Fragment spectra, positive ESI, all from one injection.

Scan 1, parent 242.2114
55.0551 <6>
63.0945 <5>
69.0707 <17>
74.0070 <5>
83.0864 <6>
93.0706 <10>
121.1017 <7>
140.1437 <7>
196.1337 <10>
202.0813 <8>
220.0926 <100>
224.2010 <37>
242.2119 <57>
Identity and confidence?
Composition C14H28NO2+; not identified further. Retention 3.6 min.

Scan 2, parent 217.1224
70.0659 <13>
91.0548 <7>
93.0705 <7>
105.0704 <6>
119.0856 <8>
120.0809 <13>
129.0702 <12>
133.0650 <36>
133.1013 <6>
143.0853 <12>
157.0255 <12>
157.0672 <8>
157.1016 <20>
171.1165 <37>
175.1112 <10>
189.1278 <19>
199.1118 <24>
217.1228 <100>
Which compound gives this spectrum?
Precursor loses H2O to 199.1118, CO to 189.1278, CH2O2 to 171.1165, C2H4O2 to 157.1016. Fragments with one fitting formula: 157.1016 C12H13+, 143.0853 C11H11+, 133.1013 C10H13+, 129.0702 C10H9+, 119.0856 C9H11+, 105.0704 C8H9+, 93.0705 C7H9+, 91.0548 C7H7+. Retention 3.6 min.

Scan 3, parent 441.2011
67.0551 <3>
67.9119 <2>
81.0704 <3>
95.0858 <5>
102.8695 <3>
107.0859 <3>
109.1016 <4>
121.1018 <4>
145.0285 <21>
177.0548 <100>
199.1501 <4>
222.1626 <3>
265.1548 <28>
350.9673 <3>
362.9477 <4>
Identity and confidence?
Likely Diferuloyl putrescine, COc1cc(C=CC(=O)NCCCCNC(=O)C=Cc2ccc(O)c(OC)c2)ccc1O (C24H28N2O6, [M+H]+). Likely class: Cinnamic acids and derivatives. (p = 0.82). Retention 3.8 min.
Possible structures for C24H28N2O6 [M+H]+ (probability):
Diferuloyl putrescine, COc1cc(C=CC(=O)NCCCCNC(=O)C=Cc2ccc(O)c(OC)c2)ccc1O: 82%
something else: 18%
Peaks:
m/z 265.1548 C14H21N2O3+ (*NCCCCNC(=O)C=Cc1ccc(O)c(OC)c1)
m/z 177.0548 C10H9O3+ feruloyl acylium
m/z 145.0285 C9H5O2+
m/z 95.0858 C7H11+

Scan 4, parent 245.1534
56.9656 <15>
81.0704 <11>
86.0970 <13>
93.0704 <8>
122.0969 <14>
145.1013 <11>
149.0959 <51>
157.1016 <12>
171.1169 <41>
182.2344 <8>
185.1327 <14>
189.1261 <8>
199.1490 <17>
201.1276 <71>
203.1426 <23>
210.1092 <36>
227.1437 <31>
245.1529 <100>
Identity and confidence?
Precursor loses H2O to 227.1437, C2H2O to 203.1426, CH2O2 to 199.1490, C2H4O2 to 185.1327. Fragments with one fitting formula: 171.1169 C13H15+, 157.1016 C12H13+, 145.1013 C11H13+, 122.0969 C8H12N+, 93.0704 C7H9+, 86.0970 C5H12N+, 81.0704 C6H9+. Retention 4.1 min.

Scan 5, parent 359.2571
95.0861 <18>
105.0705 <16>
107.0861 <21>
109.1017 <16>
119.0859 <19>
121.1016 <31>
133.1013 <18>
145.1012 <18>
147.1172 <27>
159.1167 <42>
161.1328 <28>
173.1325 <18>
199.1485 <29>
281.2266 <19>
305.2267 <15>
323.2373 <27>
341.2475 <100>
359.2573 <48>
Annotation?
[M+H-2H2O]+ of C23H38O5; probably Norcholic acid, CC(CC(=O)O)C1CCC2C3C(O)CC4CC(O)CCC4(C)C3CC(O)C12C or a near isomer. Likely class: Steroids and steroid derivatives. (p = 0.85). Retention 4.1 min.
Possible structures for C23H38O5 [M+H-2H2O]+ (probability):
Norcholic acid, CC(CC(=O)O)C1CCC2C3C(O)CC4CC(O)CCC4(C)C3CC(O)C12C: 37%
Noravicholic acid, CC(CC(=O)O)C1C(O)CC2C3C(O)CC4CC(O)CCC4(C)C3CCC21C: 5%
something else: 58%
Peaks:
m/z 359.2573 precursor
m/z 341.2475 C23H33O2+ (H2O lost)
m/z 323.2373 C23H31O+ (2 H2O lost)
m/z 305.2267 C23H29+ (3 H2O lost)
m/z 281.2266 C21H29+ (C2H6O3 lost)
m/z 199.1485 C15H19+ (C8H16O3 lost)
m/z 173.1325 C13H17+ (C10H18O3 lost)
m/z 161.1328 C12H17+ (C11H18O3 lost)
m/z 159.1167 C12H15+
m/z 147.1172 C11H15+
m/z 145.1012 C11H13+
m/z 133.1013 C10H13+
m/z 121.1016 C9H13+
m/z 119.0859 C9H11+
m/z 109.1017 C8H13+
m/z 107.0861 C8H11+
m/z 105.0705 C8H9+
m/z 95.0861 C7H11+

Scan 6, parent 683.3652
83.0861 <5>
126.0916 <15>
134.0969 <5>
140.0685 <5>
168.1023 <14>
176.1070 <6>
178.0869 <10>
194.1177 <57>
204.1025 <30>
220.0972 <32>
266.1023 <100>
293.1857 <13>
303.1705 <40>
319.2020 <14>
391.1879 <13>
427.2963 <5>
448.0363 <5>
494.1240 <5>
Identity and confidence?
Fragments with one fitting formula: 134.0969 C9H12N+, 126.0916 C7H12NO+, 83.0861 C6H11+. Retention 4.3 min.

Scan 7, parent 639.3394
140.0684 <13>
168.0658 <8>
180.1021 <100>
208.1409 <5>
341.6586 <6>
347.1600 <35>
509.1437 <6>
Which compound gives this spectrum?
Likely formula C34H46N4O8 ([M+H]+, ion C34H47N4O8+). This scan alone may not settle the call. (p = 0.72). Retention 4.5 min.
Peaks:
m/z 347.1600 C18H23N2O5+
m/z 180.1021 C10H14NO2+
m/z 168.0658 C8H10NO3+

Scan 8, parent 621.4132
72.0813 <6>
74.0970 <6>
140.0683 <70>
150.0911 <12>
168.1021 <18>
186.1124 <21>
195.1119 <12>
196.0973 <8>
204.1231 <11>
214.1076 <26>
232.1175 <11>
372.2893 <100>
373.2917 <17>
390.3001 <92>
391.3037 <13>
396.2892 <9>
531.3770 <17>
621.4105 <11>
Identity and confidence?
Fragments with one fitting formula: 74.0970 C4H12N+, 72.0813 C4H10N+. Retention 4.5 min.

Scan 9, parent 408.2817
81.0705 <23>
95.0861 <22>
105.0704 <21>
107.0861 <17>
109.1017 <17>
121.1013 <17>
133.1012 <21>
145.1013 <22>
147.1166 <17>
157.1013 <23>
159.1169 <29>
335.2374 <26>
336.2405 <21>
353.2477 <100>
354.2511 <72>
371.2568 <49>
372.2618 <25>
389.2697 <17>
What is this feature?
Likely formula C24H38O5 ([M+H]+, ion C24H39O5+). Likely class: Steroids and steroid derivatives. The selected precursor is its M+1 isotope peak. (p = 0.79). Retention 4.5 min.

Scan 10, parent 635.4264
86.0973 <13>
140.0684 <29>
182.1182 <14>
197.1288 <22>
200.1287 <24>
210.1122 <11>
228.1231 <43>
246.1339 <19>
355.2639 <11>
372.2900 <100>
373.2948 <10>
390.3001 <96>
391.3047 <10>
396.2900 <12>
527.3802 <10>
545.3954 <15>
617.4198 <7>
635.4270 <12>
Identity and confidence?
Not annotated. Retention 4.7 min.

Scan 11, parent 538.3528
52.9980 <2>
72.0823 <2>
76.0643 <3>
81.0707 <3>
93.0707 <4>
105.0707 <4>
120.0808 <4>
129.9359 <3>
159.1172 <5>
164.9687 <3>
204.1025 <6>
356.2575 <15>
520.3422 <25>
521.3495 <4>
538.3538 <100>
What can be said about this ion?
Tentative composition C33H48NO5+. This scan alone may not settle the call. (p = 0.59). Retention 4.7 min.
Peaks:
m/z 538.3538 precursor
m/z 521.3495 C33H47NO4+•
m/z 520.3422 C33H46NO4+ (H2O lost)
m/z 204.1025 C12H14NO2+
m/z 159.1172 C12H15+
m/z 120.0808 C8H10N+
m/z 105.0707 C8H9+
m/z 93.0707 C7H9+
m/z 81.0707 C6H9+

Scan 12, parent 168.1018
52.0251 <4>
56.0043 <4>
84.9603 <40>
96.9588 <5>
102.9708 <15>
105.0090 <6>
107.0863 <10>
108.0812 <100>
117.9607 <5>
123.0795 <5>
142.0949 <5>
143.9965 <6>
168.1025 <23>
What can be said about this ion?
Composition C9H14NO2+; not identified further. This scan alone may not settle the call. (p = 0.98). Retention 4.9 min.
Peaks:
m/z 168.1025 precursor
m/z 108.0812 C7H10N+ (C2H4O2 lost)
m/z 107.0863 C8H11+ (CH3NO2 lost)

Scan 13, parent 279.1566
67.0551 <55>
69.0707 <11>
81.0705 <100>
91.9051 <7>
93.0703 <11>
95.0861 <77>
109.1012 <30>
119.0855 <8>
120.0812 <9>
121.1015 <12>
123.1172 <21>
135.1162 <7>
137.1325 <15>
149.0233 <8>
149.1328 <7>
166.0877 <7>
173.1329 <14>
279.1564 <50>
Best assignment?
Tentative composition C14H24NaO4+. (p = 0.56). Retention 5.0 min.
Peaks:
m/z 279.1564 precursor
m/z 173.1329 C13H17+ (CH7NaO4 lost)
m/z 149.1328 C11H17+ (C3H7NaO4 lost)
m/z 137.1325 C10H17+ (C4H7NaO4 lost)
m/z 135.1162 C10H15+ (C4H9NaO4 lost)
m/z 123.1172 C9H15+ (C5H9NaO4 lost)
m/z 121.1015 C9H13+ (C5H11NaO4 lost)
m/z 119.0855 C9H11+ (C5H13NaO4 lost)
m/z 109.1012 C8H13+ (C6H11NaO4 lost)
m/z 95.0861 C7H11+ (C7H13NaO4 lost)
m/z 93.0703 C7H9+ (C7H15NaO4 lost)
m/z 81.0705 C6H9+ (C8H15NaO4 lost)
m/z 69.0707 C5H9+
m/z 67.0551 C5H7+

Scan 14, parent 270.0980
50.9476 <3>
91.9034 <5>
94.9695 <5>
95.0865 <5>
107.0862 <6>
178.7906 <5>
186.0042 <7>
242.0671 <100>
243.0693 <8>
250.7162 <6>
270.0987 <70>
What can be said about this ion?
Precursor loses C2H4 to 242.0671. Fragments with one fitting formula: 107.0862 C8H11+. Candidate ion formulas, none certain: C12H16NO6+ (48% of fragment height). Retention 5.7 min.

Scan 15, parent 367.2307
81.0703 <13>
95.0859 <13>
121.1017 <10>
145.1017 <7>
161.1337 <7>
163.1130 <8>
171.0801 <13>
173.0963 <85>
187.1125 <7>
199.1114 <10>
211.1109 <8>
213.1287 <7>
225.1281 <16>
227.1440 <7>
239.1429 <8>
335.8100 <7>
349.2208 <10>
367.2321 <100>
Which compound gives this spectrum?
Precursor loses H2O to 349.2208. Fragments with one fitting formula: 145.1017 C11H13+, 121.1017 C9H13+, 95.0859 C7H11+, 81.0703 C6H9+. Candidate ion formulas, none certain: C21H35O3S+ (55% of fragment height). Retention 5.9 min.

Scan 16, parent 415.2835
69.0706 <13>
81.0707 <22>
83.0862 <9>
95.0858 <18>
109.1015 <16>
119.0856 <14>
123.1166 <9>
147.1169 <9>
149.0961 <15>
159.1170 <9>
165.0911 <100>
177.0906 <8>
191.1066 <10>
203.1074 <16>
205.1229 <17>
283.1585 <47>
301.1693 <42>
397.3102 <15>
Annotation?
Tentative composition C26H39O4+. This scan alone may not settle the call. (p = 0.68). Retention 6.8 min.
Possible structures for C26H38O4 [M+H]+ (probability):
11'-Carboxy-alpha-tocotrienol, CC(=CCCC1(C)CCc2c(C)c(O)c(C)c(C)c2O1)CCC=C(C)CCC(=O)O: 18%
COC(=O)C1=C(C)C(C)(CC=C(C)CCC=C(C)CCC=C(C)C)C(=O)C(C)=C1O: 5%
something else: 77%
Peaks:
m/z 205.1229 C13H17O2+
m/z 203.1074 C13H15O2+
m/z 191.1066 C12H15O2+
m/z 177.0906 C11H13O2+
m/z 165.0911 C10H13O2+
m/z 159.1170 C12H15+
m/z 149.0961 C10H13O+
m/z 147.1169 C11H15+
m/z 123.1166 C9H15+
m/z 119.0856 C9H11+
m/z 109.1015 C8H13+
m/z 95.0858 C7H11+
m/z 83.0862 C6H11+
m/z 81.0707 C6H9+
m/z 69.0706 C5H9+

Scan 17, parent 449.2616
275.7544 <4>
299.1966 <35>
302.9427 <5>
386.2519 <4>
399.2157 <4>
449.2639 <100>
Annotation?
Candidate ion formulas, none certain: C22H38N2NaO6+ (70% of fragment height). Retention 7.3 min.

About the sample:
Sample origin: Rattus norvegicus
Instrument: Q Exactive
Sample metadata: treatment: prebiotic diet (GOS and polydextrose); material: feces; method: C18 reverse phase, positive mode, Q Exactive; extract: methanol-water methanol-water (1:1); sleep: ad libitum; strain: Sprague Dawley; time: time point 4; latitude and longitude as deposited: 42.06 N, 87.67 W
Project: ONR Primary - Stool and Plasma
Keywords: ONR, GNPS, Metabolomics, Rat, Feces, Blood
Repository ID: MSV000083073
